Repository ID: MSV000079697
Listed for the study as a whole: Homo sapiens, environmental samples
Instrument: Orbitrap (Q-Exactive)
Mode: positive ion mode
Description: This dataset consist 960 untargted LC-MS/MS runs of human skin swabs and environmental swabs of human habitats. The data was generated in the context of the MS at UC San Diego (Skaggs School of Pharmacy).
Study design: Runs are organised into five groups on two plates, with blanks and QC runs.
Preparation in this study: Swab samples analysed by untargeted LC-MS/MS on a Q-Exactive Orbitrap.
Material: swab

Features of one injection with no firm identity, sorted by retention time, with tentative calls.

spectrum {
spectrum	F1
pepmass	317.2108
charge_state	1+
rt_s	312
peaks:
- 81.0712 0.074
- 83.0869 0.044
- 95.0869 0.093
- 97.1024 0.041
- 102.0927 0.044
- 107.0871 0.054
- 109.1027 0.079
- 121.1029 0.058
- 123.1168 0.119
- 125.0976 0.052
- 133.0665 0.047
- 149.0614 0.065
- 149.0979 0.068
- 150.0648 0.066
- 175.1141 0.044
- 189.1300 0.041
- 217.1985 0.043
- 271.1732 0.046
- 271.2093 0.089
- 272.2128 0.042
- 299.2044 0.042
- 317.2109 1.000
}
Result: Ion formula C20H29O3+; adduct and structure open.

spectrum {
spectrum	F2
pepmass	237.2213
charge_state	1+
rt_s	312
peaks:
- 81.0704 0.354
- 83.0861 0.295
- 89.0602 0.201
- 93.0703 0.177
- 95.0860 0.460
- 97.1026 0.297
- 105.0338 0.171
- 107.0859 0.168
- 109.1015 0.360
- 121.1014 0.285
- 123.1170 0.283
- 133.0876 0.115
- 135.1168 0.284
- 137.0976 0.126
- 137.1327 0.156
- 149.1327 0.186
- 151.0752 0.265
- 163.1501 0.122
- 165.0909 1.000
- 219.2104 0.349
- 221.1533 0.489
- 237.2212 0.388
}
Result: Ion formula C16H29O+; adduct and structure open. Confidence 1.00.
Annotated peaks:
  81.0704 C6H9+
  83.0861 C6H11+
  93.0703 C7H9+
  95.0860 C7H11+
  107.0859 C8H11+
  109.1015 C8H13+
  121.1014 C9H13+
  135.1168 C10H15+
  137.1327 C10H17+
  149.1327 C11H17+ (C5H12O lost)
  219.2104 C16H27+ (H2O lost)
  237.2212 C16H29O+ (precursor)
Structure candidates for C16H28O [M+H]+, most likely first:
  0.09 Isobornyl cyclohexanol, CC1C2CC(CC2C2CCCC(O)C2)C1(C)C
  0.91 none of these

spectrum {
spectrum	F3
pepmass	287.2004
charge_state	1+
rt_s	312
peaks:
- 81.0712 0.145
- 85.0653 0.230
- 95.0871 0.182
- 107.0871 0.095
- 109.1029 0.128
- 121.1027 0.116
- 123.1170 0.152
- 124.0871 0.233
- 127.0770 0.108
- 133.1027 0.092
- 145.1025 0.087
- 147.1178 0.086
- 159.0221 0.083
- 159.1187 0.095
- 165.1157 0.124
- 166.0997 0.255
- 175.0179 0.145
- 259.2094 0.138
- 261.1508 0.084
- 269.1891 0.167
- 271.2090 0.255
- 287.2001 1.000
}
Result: Tentative composition C19H27O2+.
